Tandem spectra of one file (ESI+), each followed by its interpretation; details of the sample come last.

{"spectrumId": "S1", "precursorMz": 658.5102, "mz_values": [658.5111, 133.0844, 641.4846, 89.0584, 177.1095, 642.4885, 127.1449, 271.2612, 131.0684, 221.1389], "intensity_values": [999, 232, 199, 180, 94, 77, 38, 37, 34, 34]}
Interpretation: Composition C33H72NO11+; not identified further. This scan alone may not settle the call. It comes off at 6.9 min.

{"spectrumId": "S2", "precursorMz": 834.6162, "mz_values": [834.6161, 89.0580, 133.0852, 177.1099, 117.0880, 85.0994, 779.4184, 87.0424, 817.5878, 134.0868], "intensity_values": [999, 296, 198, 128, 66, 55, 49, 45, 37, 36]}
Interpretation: Tentative composition C41H88NO15+. This scan alone may not settle the call. It comes off at 6.8 min.

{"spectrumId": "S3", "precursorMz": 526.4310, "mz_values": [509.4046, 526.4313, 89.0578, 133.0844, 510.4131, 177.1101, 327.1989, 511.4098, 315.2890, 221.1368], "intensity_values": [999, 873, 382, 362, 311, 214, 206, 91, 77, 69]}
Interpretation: Tentative composition C27H60NO8+. Another ion of the same compound would help confirm this. It comes off at 7.0 min.

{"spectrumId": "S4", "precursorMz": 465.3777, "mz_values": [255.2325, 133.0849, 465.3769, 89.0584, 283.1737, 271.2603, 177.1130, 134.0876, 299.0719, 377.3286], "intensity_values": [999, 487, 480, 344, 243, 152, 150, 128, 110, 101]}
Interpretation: Ion C25H53O7+, likely [M+H]+ of C25H52O7; structure open. This scan alone may not settle the call. Estimated probability 0.89. It comes off at 7.0 min.
Annotated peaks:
  465.3769 = C25H53O7+ (precursor)
  283.1737 = C12H27O7+
  255.2325 = C16H31O2+
Candidates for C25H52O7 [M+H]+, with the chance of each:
  28% CCCCCCCCCCCCCOCCOCCOCCOCCOCCOCCO
  11% CC(C)CCCCCCCCCCOCCOCCOCCOCCOCCOCCO
  61% other

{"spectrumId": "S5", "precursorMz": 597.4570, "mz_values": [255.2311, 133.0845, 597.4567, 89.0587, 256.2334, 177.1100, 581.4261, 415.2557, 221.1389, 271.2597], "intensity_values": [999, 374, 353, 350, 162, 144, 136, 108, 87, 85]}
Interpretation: Tentative composition C31H65O10+. This scan alone may not settle the call. Estimated probability 0.78. It comes off at 6.9 min.
Annotated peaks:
  597.4567 = C31H65O10+ (precursor)
  581.4261 = C30H61O10+
  255.2311 = C16H31O2+
  221.1389 = C10H21O5+
  89.0587 = C4H9O2+
Candidates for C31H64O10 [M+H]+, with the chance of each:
  10% CCCCCCCCCCCCCOCCOCCOCCOCCOCCOCCOCCOCCOCCO
  4% COCCCCCCC(OC)C(CCCCCCCCOCCOCCOCCOCCOCCOCCO)OC
  86% other

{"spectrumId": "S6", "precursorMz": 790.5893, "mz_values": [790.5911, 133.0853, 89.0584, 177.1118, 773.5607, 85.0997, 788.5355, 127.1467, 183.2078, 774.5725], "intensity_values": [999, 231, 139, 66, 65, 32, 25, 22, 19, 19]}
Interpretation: Ion C39H84NO14+, likely [M+NH4]+ of C39H80O14; structure open. Class: Organooxygen compounds. This scan alone may not settle the call. Estimated probability 0.88. It comes off at 6.8 min.
Annotated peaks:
  790.5911 = C39H84NO14+ (precursor)
  773.5607 = C39H81O14+
  133.0853 = C6H13O3+
Candidates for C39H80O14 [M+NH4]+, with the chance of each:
  28% CCCCCCCCCCCCCOCCOCCOCCOCCOCCOCCOCCOCCOCCOCCOCCOCCOCCO
  72% other

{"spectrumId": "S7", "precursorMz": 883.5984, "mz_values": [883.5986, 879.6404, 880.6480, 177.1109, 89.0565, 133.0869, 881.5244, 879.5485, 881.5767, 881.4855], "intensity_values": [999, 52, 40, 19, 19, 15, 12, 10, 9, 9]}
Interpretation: Tentative composition C43H88NaO16+. Another ion of the same compound would help confirm this. It comes off at 6.8 min.

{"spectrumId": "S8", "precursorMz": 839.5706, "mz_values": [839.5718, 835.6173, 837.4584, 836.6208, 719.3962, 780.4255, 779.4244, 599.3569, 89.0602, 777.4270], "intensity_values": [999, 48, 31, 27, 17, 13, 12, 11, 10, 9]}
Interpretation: Tentative composition C41H84NaO15+. Another ion of the same compound would help confirm this. It comes off at 6.8 min.

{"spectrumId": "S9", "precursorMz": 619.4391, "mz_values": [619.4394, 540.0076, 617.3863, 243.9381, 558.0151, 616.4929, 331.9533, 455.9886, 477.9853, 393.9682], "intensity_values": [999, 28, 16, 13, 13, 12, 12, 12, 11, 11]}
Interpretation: Tentative composition C31H64NaO10+. Another ion of the same compound would help confirm this. It comes off at 6.9 min.

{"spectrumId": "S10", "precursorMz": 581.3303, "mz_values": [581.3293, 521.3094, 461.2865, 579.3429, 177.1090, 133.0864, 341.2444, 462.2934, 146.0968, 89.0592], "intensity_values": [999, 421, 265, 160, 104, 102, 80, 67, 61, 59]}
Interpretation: Tentative composition C29H50NaO10+. Estimated probability 0.57. It comes off at 6.7 min.
Annotated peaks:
  581.3293 = C29H50NaO10+ (precursor)
  462.2934 = C25H43NaO6+•
  341.2444 = C21H34NaO2+
  133.0864 = C6H13O3+
  89.0592 = C4H9O2+

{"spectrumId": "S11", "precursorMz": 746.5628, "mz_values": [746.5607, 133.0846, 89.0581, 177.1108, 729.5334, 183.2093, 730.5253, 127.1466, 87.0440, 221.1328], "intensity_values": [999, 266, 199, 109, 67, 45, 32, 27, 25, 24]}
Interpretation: Composition C37H80NO13+; not identified further. This scan alone may not settle the call. It comes off at 6.9 min.

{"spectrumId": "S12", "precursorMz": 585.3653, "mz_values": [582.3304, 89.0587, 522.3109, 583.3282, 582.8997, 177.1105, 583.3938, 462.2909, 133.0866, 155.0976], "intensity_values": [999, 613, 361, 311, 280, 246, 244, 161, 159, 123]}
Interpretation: Small ions: 133.0866 C6H13O3+, 89.0587 C4H9O2+. Possible markers: 133.0866 (polyethylene glycol unit), 89.0587 (polyethylene glycol unit). Formula: undetermined. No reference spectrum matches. It comes off at 6.7 min.

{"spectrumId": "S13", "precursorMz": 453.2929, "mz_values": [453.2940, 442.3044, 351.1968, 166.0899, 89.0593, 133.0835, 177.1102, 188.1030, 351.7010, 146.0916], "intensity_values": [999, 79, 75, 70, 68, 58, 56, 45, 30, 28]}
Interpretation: Small ions: 146.0916 C5H12N3O2+, 89.0593 C4H9O2+. Possible markers: 89.0593 (polyethylene glycol unit). Formula: undetermined. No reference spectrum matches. It comes off at 6.8 min.

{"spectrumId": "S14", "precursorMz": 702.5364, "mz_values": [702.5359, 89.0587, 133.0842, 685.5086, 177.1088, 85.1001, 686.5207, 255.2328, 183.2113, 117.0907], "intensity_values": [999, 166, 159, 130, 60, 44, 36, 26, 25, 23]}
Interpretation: Tentatively CCCCCCCCCCCCCOCCOCCOCCOCCOCCOCCOCCOCCOCCOCCOCCO or a related isomer (C35H72O12, [M+NH4]+). Class: Organooxygen compounds. Estimated probability 0.51. It comes off at 6.9 min.
Annotated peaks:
  702.5359 = C35H76NO12+ (precursor)
  685.5086 = C35H73O12+
  255.2328 = C16H31O2+
  183.2113 = C13H27+
  117.0907 = C6H13O2+
  89.0587 = C4H9O2+
  85.1001 = C6H13+
Candidates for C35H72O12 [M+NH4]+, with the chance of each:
  41% CCCCCCCCCCCCCOCCOCCOCCOCCOCCOCCOCCOCCOCCOCCOCCO
  7% CC(C)CCCCCCCCCCOCCOCCOCCOCCOCCOCCOCCOCCOCCOCCOCCO
  52% other

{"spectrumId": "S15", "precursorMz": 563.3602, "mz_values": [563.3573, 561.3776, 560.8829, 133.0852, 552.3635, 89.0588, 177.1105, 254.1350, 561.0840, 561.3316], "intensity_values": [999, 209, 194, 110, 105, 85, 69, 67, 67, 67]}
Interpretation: Small ions: 89.0588 C4H9O2+. Possible markers: 89.0588 (polyethylene glycol unit). Formula: undetermined. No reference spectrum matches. It comes off at 6.8 min.

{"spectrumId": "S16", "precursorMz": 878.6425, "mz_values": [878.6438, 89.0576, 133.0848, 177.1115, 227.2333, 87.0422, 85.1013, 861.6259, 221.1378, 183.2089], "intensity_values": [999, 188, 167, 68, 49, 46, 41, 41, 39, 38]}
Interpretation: Tentative composition C43H92NO16+. It comes off at 6.8 min.

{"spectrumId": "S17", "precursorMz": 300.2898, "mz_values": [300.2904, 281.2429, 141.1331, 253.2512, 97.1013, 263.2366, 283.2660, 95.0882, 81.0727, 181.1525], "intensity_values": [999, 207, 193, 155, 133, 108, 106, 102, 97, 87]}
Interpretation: Composition C18H38NO2+; not identified further. It comes off at 6.8 min.

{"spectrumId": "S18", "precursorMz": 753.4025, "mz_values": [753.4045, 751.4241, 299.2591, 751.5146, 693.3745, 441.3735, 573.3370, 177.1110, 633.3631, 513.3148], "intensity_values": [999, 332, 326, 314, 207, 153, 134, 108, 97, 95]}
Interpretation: Neutral losses: C6H12O6 to 573.3370. Formula: undetermined. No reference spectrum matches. It comes off at 6.7 min.

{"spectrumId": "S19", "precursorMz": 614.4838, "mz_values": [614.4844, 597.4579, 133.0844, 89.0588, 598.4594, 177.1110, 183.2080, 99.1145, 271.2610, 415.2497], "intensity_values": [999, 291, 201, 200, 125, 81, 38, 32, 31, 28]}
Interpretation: Tentatively CCCCCCCCCCCCCOCCOCCOCCOCCOCCOCCOCCOCCOCCO or a related isomer (C31H64O10, [M+NH4]+). Class: Organooxygen compounds. Estimated probability 0.51. It comes off at 6.9 min.
Annotated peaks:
  614.4844 = C31H68NO10+ (precursor)
  597.4579 = C31H65O10+
  271.2610 = C17H35O2+
  89.0588 = C4H9O2+
Candidates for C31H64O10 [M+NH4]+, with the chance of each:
  37% CCCCCCCCCCCCCOCCOCCOCCOCCOCCOCCOCCOCCOCCO
  6% CC(C)CCCCCCCCCCOCCOCCOCCOCCOCCOCCOCCOCCOCCO
  4% CCCCCCCCCCC(C)COCCOCCOCCOCCOCCOCCOCCOCCOCCO
  53% other

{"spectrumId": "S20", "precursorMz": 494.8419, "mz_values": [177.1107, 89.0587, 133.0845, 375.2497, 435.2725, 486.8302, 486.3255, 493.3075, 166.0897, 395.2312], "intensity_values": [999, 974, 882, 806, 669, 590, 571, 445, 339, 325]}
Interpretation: Small ions: 89.0587 C4H9O2+. Possible markers: 89.0587 (polyethylene glycol unit). Formula: undetermined. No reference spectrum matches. It comes off at 6.8 min.

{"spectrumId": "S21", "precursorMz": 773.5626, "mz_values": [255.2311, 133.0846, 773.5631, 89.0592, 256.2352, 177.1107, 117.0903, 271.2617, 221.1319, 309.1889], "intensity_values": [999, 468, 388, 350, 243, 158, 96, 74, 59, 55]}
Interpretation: Ion C39H81O14+, likely [M+H]+ of C39H80O14; structure open. Estimated probability 0.73. It comes off at 6.9 min.
Annotated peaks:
  773.5631 = C39H81O14+ (precursor)
  309.1889 = C14H29O7+
  271.2617 = C17H35O2+
  255.2311 = C16H31O2+
  221.1319 = C17H17+
  117.0903 = C6H13O2+
  89.0592 = C4H9O2+
Candidates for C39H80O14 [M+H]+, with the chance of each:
  38% CCCCCCCCCCCCCOCCOCCOCCOCCOCCOCCOCCOCCOCCOCCOCCOCCOCCO
  62% other

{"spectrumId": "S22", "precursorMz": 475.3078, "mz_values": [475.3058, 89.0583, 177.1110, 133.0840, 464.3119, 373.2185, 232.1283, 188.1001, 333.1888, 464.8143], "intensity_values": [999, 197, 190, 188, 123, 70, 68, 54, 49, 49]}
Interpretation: Tentative composition C28H43O6+. This scan alone may not settle the call. It comes off at 6.8 min.

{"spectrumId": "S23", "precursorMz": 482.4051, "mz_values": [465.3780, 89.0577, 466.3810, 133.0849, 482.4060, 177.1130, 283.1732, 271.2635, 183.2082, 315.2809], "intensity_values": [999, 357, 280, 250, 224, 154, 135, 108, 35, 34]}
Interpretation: Tentative composition C25H56NO7+. This scan alone may not settle the call. Estimated probability 0.69. It comes off at 7.0 min.
Annotated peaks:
  482.4060 = C25H56NO7+ (precursor)
  465.3780 = C25H53O7+
  283.1732 = C12H27O7+
Candidates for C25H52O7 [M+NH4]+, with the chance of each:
  27% CCCCCCCCCCCCCOCCOCCOCCOCCOCCOCCO
  4% CC(C)CCCCCCCCCCOCCOCCOCCOCCOCCOCCO
  69% other

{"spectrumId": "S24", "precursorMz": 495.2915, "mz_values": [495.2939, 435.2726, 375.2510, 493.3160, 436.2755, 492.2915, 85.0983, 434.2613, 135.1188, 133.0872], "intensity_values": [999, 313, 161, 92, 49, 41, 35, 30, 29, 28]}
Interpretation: Composition C25H44NaO8+; not identified further. This scan alone may not settle the call. Estimated probability 0.90. It comes off at 6.7 min.

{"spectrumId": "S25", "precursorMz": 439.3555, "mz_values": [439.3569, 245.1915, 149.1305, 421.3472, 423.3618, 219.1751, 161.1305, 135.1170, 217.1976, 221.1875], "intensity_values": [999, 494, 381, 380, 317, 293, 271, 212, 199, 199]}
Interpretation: Composition C30H47O2+; not identified further. It comes off at 6.8 min.

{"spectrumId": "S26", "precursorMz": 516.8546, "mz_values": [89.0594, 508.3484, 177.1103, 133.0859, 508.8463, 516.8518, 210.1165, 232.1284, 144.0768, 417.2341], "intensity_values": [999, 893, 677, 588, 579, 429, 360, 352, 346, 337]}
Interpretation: Small ions: 133.0859 C6H13O3+, 89.0594 C4H9O2+. Possible markers: 133.0859 (polyethylene glycol unit), 89.0594 (polyethylene glycol unit). Formula: undetermined. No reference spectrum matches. It comes off at 6.8 min.

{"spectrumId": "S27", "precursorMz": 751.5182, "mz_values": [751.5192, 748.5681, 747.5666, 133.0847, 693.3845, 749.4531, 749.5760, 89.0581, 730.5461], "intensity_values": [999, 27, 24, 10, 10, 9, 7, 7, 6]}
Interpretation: Composition C37H76NaO13+; not identified further. Another ion of the same compound would help confirm this. It comes off at 6.9 min.

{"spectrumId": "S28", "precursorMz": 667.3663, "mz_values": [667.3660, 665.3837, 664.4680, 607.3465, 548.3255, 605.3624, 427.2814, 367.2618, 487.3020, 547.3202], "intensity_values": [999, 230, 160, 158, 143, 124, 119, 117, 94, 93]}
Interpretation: Neutral losses: C2H4O2 to 607.3465, C6H12O6 to 487.3020. Formula: undetermined. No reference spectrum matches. It comes off at 6.7 min.

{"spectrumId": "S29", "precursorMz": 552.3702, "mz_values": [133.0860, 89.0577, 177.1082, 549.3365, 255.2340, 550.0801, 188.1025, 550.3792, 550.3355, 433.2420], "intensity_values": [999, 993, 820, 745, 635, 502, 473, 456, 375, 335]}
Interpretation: Small ions: 133.0860 C6H13O3+. Possible markers: 133.0860 (polyethylene glycol unit). Formula: undetermined. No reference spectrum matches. It comes off at 6.7 min.

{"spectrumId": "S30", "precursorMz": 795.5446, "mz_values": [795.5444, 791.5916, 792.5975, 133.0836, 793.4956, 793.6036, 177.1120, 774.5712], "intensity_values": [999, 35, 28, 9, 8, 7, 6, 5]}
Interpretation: Composition C39H80NaO14+; not identified further. Another ion of the same compound would help confirm this. It comes off at 6.9 min.

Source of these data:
Sample origin: Homo sapiens
Acquired on: maXis impact HD
Run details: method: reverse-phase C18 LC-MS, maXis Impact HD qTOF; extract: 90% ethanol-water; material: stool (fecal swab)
Title: American Gut Phase 1 - Metabolomics
Tags: human, stool, fecal, metabolome
